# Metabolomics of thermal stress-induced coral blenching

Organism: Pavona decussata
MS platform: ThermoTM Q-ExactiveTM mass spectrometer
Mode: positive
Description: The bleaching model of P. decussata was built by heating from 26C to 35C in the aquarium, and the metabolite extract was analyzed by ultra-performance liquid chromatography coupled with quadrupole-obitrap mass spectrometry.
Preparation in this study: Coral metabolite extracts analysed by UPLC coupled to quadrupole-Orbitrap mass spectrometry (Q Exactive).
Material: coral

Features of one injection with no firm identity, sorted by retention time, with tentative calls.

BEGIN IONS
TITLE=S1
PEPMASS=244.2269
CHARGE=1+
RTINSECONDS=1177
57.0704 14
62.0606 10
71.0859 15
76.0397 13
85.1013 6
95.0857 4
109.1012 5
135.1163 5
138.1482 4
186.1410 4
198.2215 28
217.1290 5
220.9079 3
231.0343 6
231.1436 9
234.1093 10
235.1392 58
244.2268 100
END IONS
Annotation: Ion C14H30NO2+, likely [M+H]+ of C14H29NO2; structure open.
Structure candidates for C14H29NO2 [M+H]+, most likely first: 2-(dodecylamino)acetic acid, CCCCCCCCCCCCNCC(=O)O (18%); none of these (82%)
Annotated peaks: 244.2268: C14H30NO2+ precursor; 198.2215: C13H28N+ (loss of CH2O2); 109.1012: C8H13+ (loss of C6H17NO2); 95.0857: C7H11+ (loss of C7H19NO2); 85.1013: C6H13+ (loss of C8H17NO2); 76.0397: C2H6NO2+ (loss of C12H24); 71.0859: C5H11+ (loss of C9H19NO2); 62.0606: C2H8NO+ (loss of C12H22O); 57.0704: C4H9+ (loss of C10H21NO2)

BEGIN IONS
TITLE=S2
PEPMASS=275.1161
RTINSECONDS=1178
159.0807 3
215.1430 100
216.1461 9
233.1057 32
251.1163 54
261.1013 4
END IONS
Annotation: Probably not a sample metabolite as such: calcium adduct ion, CaC11H23O5+.

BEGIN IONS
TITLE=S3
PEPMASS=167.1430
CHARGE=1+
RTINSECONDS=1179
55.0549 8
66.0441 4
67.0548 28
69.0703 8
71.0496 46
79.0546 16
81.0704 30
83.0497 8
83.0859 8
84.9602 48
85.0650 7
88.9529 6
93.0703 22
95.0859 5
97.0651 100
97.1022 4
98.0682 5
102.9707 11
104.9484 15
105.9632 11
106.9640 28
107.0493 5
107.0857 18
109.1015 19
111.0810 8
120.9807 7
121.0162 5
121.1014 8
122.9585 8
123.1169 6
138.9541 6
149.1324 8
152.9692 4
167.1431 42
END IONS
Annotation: Ion C11H19O+, likely [M+H]+ of C11H18O; structure open.
Structure candidates for C11H18O [M+H]+, most likely first: undeca-3,5-dien-2-one, CCCCCC=CC=CC(C)=O (13%); undeca-1,3,5-trien-1-ol, CCCCCC=CC=CC=CO (7%); none of these (80%)
Annotated peaks: 167.1431: C11H19O+ precursor; 149.1324: C11H17+ (loss of H2O); 123.1169: C9H15+ (loss of C2H4O); 121.1014: C9H13+ (loss of C2H6O); 111.0810: C7H11O+ (loss of C4H8); 109.1015: C8H13+ (loss of C3H6O); 107.0857: C8H11+ (loss of C3H8O); 97.0651: C6H9O+ (loss of C5H10); 95.0859: C7H11+ (loss of C4H8O); 93.0703: C7H9+ (loss of C4H10O); 85.0650: C5H9O+ (loss of C6H10); 83.0859: C6H11+ (loss of C5H8O); 83.0497: C5H7O+ (loss of C6H12); 81.0704: C6H9+ (loss of C5H10O); 79.0546: C6H7+ (loss of C5H12O); 71.0496: C4H7O+ (loss of C7H12); 69.0703: C5H9+ (loss of C6H10O); 67.0548: C5H7+ (loss of C6H12O); 55.0549: C4H7+ (loss of C7H12O)
